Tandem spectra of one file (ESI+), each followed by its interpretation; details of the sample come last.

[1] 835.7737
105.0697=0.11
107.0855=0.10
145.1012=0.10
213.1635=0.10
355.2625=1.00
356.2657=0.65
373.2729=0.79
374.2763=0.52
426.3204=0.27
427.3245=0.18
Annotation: Small ions: 145.1012 C11H13+, 107.0855 C8H11+, 105.0697 C8H9+. Retention time: 6.2 min.

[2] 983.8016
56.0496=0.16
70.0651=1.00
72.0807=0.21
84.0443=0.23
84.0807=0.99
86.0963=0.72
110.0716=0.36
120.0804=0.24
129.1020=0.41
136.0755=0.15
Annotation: Small ions: 136.0755 C8H10NO+, 129.1020 C6H13N2O+, 120.0804 C8H10N+, 86.0963 C5H12N+, 84.0807 C5H10N+, 84.0443 C4H6NO+, 72.0807 C4H10N+, 70.0651 C4H8N+, 56.0496 C3H6N+. Retention time: 5.2 min.

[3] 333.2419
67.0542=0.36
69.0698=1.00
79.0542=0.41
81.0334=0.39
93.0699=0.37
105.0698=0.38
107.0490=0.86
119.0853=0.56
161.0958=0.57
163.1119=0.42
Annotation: A weak lead: FA 20:5;O methyl ester, C21H32O3, [M+H]+. Retention time: 8.3 min.
Peak assignments: m/z 163.1119 C11H15O+ (C10H18O2 lost); m/z 161.0958 C11H13O+ (C10H20O2 lost); m/z 119.0853 C9H11+; m/z 107.0490 C7H7O+; m/z 105.0698 C8H9+; m/z 93.0699 C7H9+; m/z 81.0334 C5H5O+; m/z 79.0542 C6H7+; m/z 69.0698 C5H9+; m/z 67.0542 C5H7+

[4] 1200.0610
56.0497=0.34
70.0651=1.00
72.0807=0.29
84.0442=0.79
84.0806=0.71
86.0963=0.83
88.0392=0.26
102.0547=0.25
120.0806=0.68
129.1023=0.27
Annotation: Small ions: 129.1023 C6H13N2O+, 120.0806 C8H10N+, 102.0547 C4H8NO2+, 88.0392 C3H6NO2+, 86.0963 C5H12N+, 84.0806 C5H10N+, 84.0442 C4H6NO+, 72.0807 C4H10N+, 70.0651 C4H8N+, 56.0497 C3H6N+. Retention time: 5.3 min.

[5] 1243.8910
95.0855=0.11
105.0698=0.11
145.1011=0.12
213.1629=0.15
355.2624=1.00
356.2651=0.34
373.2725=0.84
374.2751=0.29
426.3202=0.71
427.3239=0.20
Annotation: Small ions: 145.1011 C11H13+, 105.0698 C8H9+, 95.0855 C7H11+. Retention time: 6.2 min.

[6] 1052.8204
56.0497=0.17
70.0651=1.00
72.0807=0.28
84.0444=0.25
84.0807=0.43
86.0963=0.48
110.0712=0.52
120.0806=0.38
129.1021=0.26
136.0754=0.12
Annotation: Small ions: 136.0754 C8H10NO+, 129.1021 C6H13N2O+, 120.0806 C8H10N+, 110.0712 C5H8N3+, 86.0963 C5H12N+, 84.0807 C5H10N+, 84.0444 C4H6NO+, 72.0807 C4H10N+, 70.0651 C4H8N+, 56.0497 C3H6N+. Retention time: 5.4 min.

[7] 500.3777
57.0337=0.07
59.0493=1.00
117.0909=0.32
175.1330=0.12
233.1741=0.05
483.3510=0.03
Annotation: Likely PPG (8), CC(O)COC(C)COC(C)COC(C)COC(C)COC(C)COC(C)COC(C)CO (C24H50O9, [M+NH4]+). Retention time: 6.1 min.
Peak assignments: m/z 233.1741 C12H25O4+; m/z 175.1330 C9H19O3+; m/z 117.0909 C6H13O2+; m/z 59.0493 C3H7O+; m/z 57.0337 C3H5O+
Structure candidates for C24H50O9 [M+NH4]+, most likely first: PPG (8), CC(O)COC(C)COC(C)COC(C)COC(C)COC(C)COC(C)COC(C)CO, p=0.72; CC(O)COC(C)COC(C)COC(C)COCC(C)OCC(C)OCC(C)OCC(C)O, p=0.06; other, p=0.22

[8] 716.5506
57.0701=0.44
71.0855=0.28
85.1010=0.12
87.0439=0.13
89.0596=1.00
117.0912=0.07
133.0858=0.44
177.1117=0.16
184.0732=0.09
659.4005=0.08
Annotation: Tentatively CCCCCCCCCCCCCCOCCOCCOCCOCCOCCOCCOCCOCCOCCOCCOCCO or a related isomer (C36H74O12, [M+NH4]+). Likely class: Organooxygen compounds. Retention time: 8.8 min.
Peak assignments: m/z 177.1117 C8H17O4+; m/z 133.0858 C6H13O3+; m/z 117.0912 C6H13O2+; m/z 89.0596 C4H9O2+; m/z 87.0439 C4H7O2+; m/z 85.1010 C6H13+; m/z 71.0855 C5H11+; m/z 57.0701 C4H9+
Structure candidates for C36H74O12 [M+NH4]+, most likely first: CCCCCCCCCCCCCCOCCOCCOCCOCCOCCOCCOCCOCCOCCOCCOCCO, p=0.56; other, p=0.44

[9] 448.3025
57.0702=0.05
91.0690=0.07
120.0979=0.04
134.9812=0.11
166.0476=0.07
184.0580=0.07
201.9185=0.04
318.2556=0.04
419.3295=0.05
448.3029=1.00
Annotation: Ion formula C24H43NNaO5+; adduct and structure open. This ion alone may not settle the call. Retention time: 8.6 min.

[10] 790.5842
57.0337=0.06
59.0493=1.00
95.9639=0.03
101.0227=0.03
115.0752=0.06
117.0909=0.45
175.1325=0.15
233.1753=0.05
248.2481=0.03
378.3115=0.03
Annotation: Likely CC(O)COC(C)COC(C)COC(C)COC(C)COC(C)COC(C)COC(C)COC(C)COC(C)COC(C)COC(C)COC(C)CO (C39H80O14, [M+NH4]+). Retention time: 7.6 min.
Peak assignments: m/z 233.1753 C12H25O4+; m/z 175.1325 C9H19O3+; m/z 117.0909 C6H13O2+; m/z 115.0752 C6H11O2+; m/z 59.0493 C3H7O+; m/z 57.0337 C3H5O+
Structure candidates for C39H80O14 [M+NH4]+, most likely first: CC(O)COC(C)COC(C)COC(C)COC(C)COC(C)COC(C)COC(C)COC(C)COC(C)COC(C)COC(C)COC(C)CO, p=0.77; other, p=0.23

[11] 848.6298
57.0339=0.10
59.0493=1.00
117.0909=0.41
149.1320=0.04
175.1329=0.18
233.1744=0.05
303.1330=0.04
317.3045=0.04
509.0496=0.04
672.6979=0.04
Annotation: Likely CC(O)COC(C)COC(C)COC(C)COC(C)COC(C)COC(C)COC(C)COC(C)COC(C)COC(C)COC(C)COC(C)COC(C)CO (C42H86O15, [M+NH4]+). Retention time: 7.8 min.
Peak assignments: m/z 233.1744 C12H25O4+; m/z 175.1329 C9H19O3+; m/z 149.1320 C11H17+; m/z 117.0909 C6H13O2+; m/z 59.0493 C3H7O+; m/z 57.0339 C3H5O+
Structure candidates for C42H86O15 [M+NH4]+, most likely first: CC(O)COC(C)COC(C)COC(C)COC(C)COC(C)COC(C)COC(C)COC(C)COC(C)COC(C)COC(C)COC(C)COC(C)CO, p=0.79; other, p=0.21

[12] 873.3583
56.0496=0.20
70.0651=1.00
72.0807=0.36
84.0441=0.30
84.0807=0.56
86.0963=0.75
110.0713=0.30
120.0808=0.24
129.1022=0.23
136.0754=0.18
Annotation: Small ions: 136.0754 C8H10NO+, 129.1022 C6H13N2O+, 120.0808 C8H10N+, 110.0713 C5H8N3+, 86.0963 C5H12N+, 84.0807 C5H10N+, 84.0441 C4H6NO+, 72.0807 C4H10N+, 70.0651 C4H8N+, 56.0496 C3H6N+. Retention time: 5.1 min.

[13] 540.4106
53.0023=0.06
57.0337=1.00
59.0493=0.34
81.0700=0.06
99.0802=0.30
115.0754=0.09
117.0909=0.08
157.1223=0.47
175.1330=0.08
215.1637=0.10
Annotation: Ion C27H58NO9+, likely [M+NH4]+ of C27H54O9; structure open. Retention time: 7.4 min.
Peak assignments: m/z 215.1637 C12H23O3+; m/z 175.1330 C9H19O3+; m/z 157.1223 C9H17O2+; m/z 117.0909 C6H13O2+; m/z 115.0754 C6H11O2+; m/z 99.0802 C6H11O+; m/z 81.0700 C6H9+; m/z 59.0493 C3H7O+; m/z 57.0337 C3H5O+; m/z 53.0023 C3HO+
Structure candidates for C27H54O9 [M+NH4]+, most likely first: C=CCOCC(C)OCC(C)OCC(C)OCC(C)OCC(C)OCC(C)OCC(C)OCC(C)O (in silico), p=0.19; C=CCOC(C)COC(C)COC(C)COC(C)COC(C)COC(C)COC(C)COC(C)CO (in silico), p=0.03; other, p=0.78

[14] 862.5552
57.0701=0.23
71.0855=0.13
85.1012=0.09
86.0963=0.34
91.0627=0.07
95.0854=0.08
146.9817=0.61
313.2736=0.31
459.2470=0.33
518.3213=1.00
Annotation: Small ions: 95.0854 C7H11+, 86.0963 C5H12N+, 85.1012 C6H13+, 71.0855 C5H11+, 57.0701 C4H9+. Retention time: 7.5 min.

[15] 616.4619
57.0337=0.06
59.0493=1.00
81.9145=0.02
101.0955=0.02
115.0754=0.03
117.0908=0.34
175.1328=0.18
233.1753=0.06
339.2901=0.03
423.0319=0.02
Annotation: Likely PPG (10), CC(O)COC(C)COC(C)COC(C)COC(C)COC(C)COC(C)COC(C)COC(C)COC(C)CO (C30H62O11, [M+NH4]+). Likely class: Organooxygen compounds. Retention time: 6.8 min.
Peak assignments: m/z 233.1753 C12H25O4+; m/z 175.1328 C9H19O3+; m/z 117.0908 C6H13O2+; m/z 59.0493 C3H7O+; m/z 57.0337 C3H5O+
Structure candidates for C30H62O11 [M+NH4]+, most likely first: PPG (10), CC(O)COC(C)COC(C)COC(C)COC(C)COC(C)COC(C)COC(C)COC(C)COC(C)CO, p=0.81; CC(O)COC(C)COC(C)COC(C)COC(C)COCC(C)OCC(C)OCC(C)OCC(C)OCC(C)O, p=0.06; other, p=0.13

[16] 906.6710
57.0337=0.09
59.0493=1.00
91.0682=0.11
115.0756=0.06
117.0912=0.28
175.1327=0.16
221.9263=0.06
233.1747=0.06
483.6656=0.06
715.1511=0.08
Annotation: Likely CC(O)COC(C)COC(C)COC(C)COC(C)COC(C)COC(C)COC(C)COC(C)COC(C)COC(C)COC(C)COC(C)COC(C)COC(C)CO (C45H92O16, [M+NH4]+). Retention time: 8.0 min.
Peak assignments: m/z 233.1747 C12H25O4+; m/z 175.1327 C9H19O3+; m/z 117.0912 C6H13O2+; m/z 115.0756 C6H11O2+; m/z 59.0493 C3H7O+; m/z 57.0337 C3H5O+
Structure candidates for C45H92O16 [M+NH4]+, most likely first: CC(O)COC(C)COC(C)COC(C)COC(C)COC(C)COC(C)COC(C)COC(C)COC(C)COC(C)COC(C)COC(C)COC(C)COC(C)CO, p=0.77; other, p=0.23

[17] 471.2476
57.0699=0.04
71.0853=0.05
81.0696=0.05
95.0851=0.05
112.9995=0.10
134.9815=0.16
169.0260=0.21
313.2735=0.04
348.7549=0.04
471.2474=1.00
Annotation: Ion C22H41NaO7P+, likely [M+Na]+ of C22H41O7P; structure open. This scan alone may not settle the call. Retention time: 9.1 min.
Peak assignments: m/z 471.2474 precursor; m/z 313.2735 C19H37O3+ (C3H4NaO4P lost); m/z 134.9815 CH5NaO4P+; m/z 95.0851 C7H11+; m/z 81.0696 C6H9+; m/z 71.0853 C5H11+; m/z 57.0699 C4H9+
Structure candidates for C22H41O7P [M+Na]+, most likely first: CCCCCC=CCC=CCCCCCCCC(=O)OCC(O)COP(=O)(O)OC, p=0.40; CCCCCC=CCC=CCCCCCCCC(=O)OC(CO)COP(=O)(O)OC (in silico), p=0.03; other, p=0.57

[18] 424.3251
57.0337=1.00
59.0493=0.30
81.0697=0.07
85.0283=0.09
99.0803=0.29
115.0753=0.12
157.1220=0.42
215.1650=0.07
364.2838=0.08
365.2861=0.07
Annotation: [M+NH4]+ of C21H42O7; best candidate, uncertain: C=CCOCC(C)OCC(C)OCC(C)OCC(C)OCC(C)OCC(C)O. Retention time: 6.7 min.
Peak assignments: m/z 157.1220 C9H17O2+; m/z 115.0753 C6H11O2+; m/z 99.0803 C6H11O+; m/z 85.0283 C4H5O2+; m/z 81.0697 C6H9+; m/z 59.0493 C3H7O+; m/z 57.0337 C3H5O+
Structure candidates for C21H42O7 [M+NH4]+, most likely first: C=CCOCC(C)OCC(C)OCC(C)OCC(C)OCC(C)OCC(C)O, p=0.59; C=CCOC(C)COC(C)COC(C)COC(C)COC(C)COC(C)CO (in silico), p=0.03; other, p=0.38

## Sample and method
Source: Mus musculus
MS platform: Q Exactive
Preparation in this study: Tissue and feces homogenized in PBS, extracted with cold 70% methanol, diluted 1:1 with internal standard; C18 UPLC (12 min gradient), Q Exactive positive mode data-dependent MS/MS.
Genotype: Baat knockout
Material: duodenum
Extract: 70% methanol
Dataset: BAAT knockout mouse metabolome
